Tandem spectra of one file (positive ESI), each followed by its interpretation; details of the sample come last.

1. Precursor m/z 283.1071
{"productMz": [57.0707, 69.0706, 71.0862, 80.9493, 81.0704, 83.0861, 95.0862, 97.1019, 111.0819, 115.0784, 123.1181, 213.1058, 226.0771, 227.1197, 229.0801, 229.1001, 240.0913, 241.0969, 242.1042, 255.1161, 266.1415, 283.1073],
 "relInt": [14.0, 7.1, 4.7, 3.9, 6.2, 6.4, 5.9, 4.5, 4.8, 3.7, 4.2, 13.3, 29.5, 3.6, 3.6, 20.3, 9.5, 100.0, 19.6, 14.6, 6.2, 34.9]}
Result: Mass differences fit C2H2O to 241.0969. Best ion formula, uncertain: C16H15N2O3+. This ion alone may not settle the call. Estimated probability 0.89. Eluted at 2.9 min.

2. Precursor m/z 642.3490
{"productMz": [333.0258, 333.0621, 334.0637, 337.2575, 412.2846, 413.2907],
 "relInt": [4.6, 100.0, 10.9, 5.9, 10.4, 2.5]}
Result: Tentatively CC(CCC(=O)NCC(=O)O)C1CCC2C3C(O)CC4CC(OC5OC(C(=O)O)C(O)C(O)C5O)CCC4(C)C3CC(O)C12C or a related isomer (C32H51NO12, [M+H]+). A better scan would help confirm this. Estimated probability 0.52. Eluted at 2.9 min.
Chance of each structure for C32H51NO12 [M+H]+: CC(CCC(=O)NCC(=O)O)C1CCC2C3C(O)CC4CC(OC5OC(C(=O)O)C(O)C(O)C5O)CCC4(C)C3CC(O)C12C 0.33; CC(CCC(=O)NCC(=O)O)C1CCC2C3C(O)CC4CC(O)CCC4(C)C3CC(OC3OC(C(=O)O)C(O)C(O)C3O)C12C (in silico) 0.04; CC(CCC(=O)NCC(=O)O)C1CCC2C3CCC4CC(OC5OC(C(=O)O)C(O)C(O)C5O)CC(O)C4(C)C3CC(O)C12C 0.04; other 0.59

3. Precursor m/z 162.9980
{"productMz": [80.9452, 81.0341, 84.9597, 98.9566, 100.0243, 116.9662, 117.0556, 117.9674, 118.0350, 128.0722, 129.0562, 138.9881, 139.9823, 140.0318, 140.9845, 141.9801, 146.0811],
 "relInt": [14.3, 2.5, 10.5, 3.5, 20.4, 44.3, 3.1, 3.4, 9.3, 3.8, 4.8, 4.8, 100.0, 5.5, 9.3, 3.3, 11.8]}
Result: Reads as inorganic or metal-containing ion. A better scan would help confirm this. Estimated probability 0.78. Eluted at 2.9 min.

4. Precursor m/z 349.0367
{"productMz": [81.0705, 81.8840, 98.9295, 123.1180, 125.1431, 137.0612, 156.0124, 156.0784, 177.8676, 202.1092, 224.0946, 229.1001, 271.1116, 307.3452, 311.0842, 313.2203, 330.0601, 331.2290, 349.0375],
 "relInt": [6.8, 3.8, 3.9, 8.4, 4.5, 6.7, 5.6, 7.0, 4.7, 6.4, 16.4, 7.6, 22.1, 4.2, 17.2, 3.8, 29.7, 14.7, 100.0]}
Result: Best ion formula, uncertain: C12H14KN4O4S+. A better scan would help confirm this. Much of the strong signal is not assigned to this ion. Eluted at 3.0 min.

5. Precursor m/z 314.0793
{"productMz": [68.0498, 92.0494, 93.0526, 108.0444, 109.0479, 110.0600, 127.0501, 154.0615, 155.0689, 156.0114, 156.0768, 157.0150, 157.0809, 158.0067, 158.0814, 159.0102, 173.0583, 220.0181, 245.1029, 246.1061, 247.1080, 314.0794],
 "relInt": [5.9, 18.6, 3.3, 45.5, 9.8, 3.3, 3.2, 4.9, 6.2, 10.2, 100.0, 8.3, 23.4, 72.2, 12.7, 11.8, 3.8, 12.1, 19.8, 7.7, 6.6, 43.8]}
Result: Low-mass fragments fit 158.0814 C7H12NO3+, 92.0494 C6H6N+, 68.0498 C4H6N+. Eluted at 3.0 min.

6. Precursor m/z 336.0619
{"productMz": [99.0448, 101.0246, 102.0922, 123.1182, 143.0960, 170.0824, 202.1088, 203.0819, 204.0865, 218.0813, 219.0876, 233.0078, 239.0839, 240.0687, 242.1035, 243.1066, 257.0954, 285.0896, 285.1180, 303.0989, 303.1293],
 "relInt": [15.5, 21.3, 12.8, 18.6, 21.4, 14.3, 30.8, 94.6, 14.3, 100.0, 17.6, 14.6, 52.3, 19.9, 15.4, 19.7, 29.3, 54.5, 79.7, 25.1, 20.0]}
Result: Low-mass fragments fit 102.0922 C5H12NO+, 99.0448 C5H7O2+. Eluted at 3.0 min.

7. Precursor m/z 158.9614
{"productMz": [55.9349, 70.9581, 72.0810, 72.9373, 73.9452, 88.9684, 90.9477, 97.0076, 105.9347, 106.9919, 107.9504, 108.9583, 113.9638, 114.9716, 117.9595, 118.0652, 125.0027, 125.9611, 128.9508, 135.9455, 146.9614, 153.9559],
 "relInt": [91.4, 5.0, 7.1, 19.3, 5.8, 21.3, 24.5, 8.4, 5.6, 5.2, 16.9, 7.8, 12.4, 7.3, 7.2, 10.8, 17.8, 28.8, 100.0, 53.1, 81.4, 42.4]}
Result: Reads as inorganic or metal-containing ion. Estimated probability 0.80. Eluted at 3.0 min.

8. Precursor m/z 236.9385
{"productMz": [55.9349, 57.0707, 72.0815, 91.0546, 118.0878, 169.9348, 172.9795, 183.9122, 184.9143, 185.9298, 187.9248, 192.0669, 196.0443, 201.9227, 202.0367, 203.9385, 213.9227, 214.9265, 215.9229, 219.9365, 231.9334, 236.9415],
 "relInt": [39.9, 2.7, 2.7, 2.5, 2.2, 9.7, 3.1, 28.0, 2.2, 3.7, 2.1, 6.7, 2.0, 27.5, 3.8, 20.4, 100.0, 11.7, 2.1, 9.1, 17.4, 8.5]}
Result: Reads as inorganic or metal-containing ion. Estimated probability 0.80. Eluted at 3.0 min.

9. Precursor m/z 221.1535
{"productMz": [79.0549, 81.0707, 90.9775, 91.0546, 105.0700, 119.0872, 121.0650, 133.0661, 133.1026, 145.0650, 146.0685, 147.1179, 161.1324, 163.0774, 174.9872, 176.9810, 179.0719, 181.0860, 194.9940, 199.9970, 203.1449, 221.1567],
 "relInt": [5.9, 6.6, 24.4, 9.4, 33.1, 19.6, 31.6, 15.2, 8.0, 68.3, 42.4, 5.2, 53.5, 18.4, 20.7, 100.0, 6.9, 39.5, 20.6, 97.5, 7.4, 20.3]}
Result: Mass differences fit C2H4O2 to 161.1324. Assigned ions: 161.1324 C12H17+, 121.0650 C8H9O+, 105.0700 C8H9+. Best ion formula, uncertain: C14H21O2+. Much of the strong signal is not assigned to this ion. Eluted at 3.0 min.

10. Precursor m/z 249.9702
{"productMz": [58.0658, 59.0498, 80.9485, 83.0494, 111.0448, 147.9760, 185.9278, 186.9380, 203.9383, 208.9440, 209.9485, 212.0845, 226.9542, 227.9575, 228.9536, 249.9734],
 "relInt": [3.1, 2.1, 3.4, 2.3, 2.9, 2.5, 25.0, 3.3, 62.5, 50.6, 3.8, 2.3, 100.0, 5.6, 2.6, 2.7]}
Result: Reads as inorganic or metal-containing ion. Estimated probability 0.80. Eluted at 3.1 min.

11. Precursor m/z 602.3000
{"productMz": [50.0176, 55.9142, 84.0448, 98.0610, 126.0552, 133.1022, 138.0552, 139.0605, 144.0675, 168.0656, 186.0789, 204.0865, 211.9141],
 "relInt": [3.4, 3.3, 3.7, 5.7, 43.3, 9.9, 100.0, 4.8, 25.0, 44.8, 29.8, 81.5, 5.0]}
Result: Fragments: 204.0865 C8H14NO5+, 168.0656 C8H10NO3+, 138.0552 C7H8NO2+, 126.0552 C6H8NO2+, 98.0610 C5H8NO+. Best ion formula, uncertain: C29H48NO10S+. Estimated probability 0.61. Eluted at 3.1 min.

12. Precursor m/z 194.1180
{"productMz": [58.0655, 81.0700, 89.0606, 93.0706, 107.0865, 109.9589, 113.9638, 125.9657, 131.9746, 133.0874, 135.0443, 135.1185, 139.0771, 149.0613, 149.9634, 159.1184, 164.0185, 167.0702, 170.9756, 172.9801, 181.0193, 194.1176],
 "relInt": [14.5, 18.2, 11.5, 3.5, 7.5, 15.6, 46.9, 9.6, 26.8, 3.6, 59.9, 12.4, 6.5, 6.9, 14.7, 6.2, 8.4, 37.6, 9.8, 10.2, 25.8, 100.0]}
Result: Mass differences fit C2H7N to 149.0613, C3H9N to 135.0443. Assigned ions: 135.0443 C8H7O2+, 107.0865 C8H11+, 93.0706 C7H9+, 81.0700 C6H9+, 58.0655 C3H8N+. Ion formula C11H16NO2+; adduct and structure open. Eluted at 3.1 min.

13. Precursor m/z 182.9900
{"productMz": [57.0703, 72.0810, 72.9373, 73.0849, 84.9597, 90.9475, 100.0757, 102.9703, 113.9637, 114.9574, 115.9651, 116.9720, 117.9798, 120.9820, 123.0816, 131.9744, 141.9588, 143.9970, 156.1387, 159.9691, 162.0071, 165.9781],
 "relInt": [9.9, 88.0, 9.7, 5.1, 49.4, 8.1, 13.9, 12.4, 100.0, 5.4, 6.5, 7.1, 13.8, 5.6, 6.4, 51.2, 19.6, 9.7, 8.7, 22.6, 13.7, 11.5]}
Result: Reads as inorganic or metal-containing ion. Estimated probability 0.80. Eluted at 3.1 min.

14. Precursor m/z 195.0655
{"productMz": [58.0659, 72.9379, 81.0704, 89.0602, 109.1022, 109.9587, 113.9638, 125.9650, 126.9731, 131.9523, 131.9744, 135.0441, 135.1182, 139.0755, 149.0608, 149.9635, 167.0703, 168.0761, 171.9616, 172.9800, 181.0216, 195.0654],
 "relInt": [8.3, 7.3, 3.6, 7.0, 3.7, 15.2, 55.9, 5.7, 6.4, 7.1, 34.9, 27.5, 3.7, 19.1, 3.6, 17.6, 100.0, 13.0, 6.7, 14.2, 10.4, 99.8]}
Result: Mass differences fit CO to 167.0703, C2H4O2 to 135.0441. Fragment formulas: 167.0703 C9H11O3+, 135.0441 C8H7O2+. Likely formula C10H10O4 ([M+H]+, ion C10H11O4+). Eluted at 3.1 min.

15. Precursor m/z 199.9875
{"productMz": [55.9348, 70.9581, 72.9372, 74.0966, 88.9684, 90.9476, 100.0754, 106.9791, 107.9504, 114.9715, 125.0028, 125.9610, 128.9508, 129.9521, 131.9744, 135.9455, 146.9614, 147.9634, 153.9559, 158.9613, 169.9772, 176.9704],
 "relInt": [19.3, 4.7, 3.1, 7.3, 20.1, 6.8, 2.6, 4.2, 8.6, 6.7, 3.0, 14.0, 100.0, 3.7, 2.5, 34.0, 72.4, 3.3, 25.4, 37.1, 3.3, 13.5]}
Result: Reads as inorganic or metal-containing ion. Estimated probability 0.80. Eluted at 3.1 min.

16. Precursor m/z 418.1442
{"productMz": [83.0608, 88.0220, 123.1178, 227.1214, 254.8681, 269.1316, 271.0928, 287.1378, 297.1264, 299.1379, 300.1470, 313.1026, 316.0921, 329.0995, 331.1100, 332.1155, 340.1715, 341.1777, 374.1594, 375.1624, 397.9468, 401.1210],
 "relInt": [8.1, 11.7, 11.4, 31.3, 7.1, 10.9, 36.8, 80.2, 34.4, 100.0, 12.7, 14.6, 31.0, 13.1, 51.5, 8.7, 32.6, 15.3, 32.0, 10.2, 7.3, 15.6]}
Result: Low-mass fragments fit 123.1178 C9H15+, 83.0608 C4H7N2+. Ranked ion formulas (unconfirmed): C17H28N3O5S2+, score 0.18. Eluted at 3.1 min.

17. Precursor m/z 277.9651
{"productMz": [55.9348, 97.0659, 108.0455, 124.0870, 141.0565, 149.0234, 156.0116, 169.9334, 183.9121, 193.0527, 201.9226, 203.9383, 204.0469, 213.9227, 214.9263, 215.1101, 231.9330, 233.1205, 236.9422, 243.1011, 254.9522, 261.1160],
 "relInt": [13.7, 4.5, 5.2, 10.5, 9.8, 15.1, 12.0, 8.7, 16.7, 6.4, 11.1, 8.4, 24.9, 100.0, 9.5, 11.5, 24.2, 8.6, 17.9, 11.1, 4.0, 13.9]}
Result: Reads as inorganic or metal-containing ion. Estimated probability 0.80. Eluted at 3.1 min.

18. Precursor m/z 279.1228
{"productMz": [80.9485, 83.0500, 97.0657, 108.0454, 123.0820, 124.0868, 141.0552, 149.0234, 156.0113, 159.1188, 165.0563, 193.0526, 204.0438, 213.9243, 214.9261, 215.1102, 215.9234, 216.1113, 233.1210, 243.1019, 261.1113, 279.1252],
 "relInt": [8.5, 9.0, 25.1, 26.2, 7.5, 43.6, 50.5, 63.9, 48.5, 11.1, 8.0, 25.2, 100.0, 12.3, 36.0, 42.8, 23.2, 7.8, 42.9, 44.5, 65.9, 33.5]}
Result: Mass differences fit H2O to 261.1113, 2 H2O to 243.1019. Low-mass fragments fit 141.0552 C7H9O3+, 97.0657 C6H9O+, 83.0500 C5H7O+. Eluted at 3.1 min.

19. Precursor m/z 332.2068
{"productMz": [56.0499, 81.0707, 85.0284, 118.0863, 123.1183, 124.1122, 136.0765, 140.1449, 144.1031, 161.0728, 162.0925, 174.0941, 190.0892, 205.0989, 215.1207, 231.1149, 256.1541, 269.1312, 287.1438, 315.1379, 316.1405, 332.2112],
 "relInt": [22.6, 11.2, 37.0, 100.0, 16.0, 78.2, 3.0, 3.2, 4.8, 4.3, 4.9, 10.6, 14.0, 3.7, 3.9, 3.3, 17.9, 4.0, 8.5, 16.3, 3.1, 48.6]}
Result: Likely formula C16H29NO6 ([M+H]+, ion C16H30NO6+). A better scan would help confirm this. Estimated probability 0.77. Eluted at 3.2 min.

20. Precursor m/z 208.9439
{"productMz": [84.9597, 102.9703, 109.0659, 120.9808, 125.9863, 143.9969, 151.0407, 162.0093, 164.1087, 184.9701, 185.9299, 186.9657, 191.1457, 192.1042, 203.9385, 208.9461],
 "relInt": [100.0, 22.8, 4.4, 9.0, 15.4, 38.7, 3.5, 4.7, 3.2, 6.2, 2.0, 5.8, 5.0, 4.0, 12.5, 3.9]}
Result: Reads as inorganic or metal-containing ion. Estimated probability 0.80. Eluted at 3.2 min.

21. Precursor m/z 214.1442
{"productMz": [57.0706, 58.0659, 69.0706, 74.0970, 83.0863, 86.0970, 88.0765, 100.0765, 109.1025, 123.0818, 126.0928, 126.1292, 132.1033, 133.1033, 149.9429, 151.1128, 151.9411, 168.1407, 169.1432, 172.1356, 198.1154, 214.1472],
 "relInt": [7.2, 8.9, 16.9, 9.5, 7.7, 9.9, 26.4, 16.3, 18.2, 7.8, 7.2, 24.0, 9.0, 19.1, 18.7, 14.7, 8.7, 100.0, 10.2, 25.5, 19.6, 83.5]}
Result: Low-mass fragments fit 100.0765 C5H10NO+, 88.0765 C4H10NO+, 69.0706 C5H9+. Eluted at 3.2 min.

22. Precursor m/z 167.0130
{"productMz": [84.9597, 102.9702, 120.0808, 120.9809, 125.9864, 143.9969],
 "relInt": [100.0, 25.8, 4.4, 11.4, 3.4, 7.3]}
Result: Reads as inorganic or metal-containing ion. Estimated probability 0.80. Eluted at 3.2 min.

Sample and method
Organism: Homo sapiens
MS platform: Q Exactive
Preparation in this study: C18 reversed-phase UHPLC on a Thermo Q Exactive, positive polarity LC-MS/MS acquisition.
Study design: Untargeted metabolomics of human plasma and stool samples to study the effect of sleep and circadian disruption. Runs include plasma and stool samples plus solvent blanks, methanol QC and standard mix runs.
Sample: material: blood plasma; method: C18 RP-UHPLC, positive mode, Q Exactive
Data set: ONR HumanStudy
MassIVE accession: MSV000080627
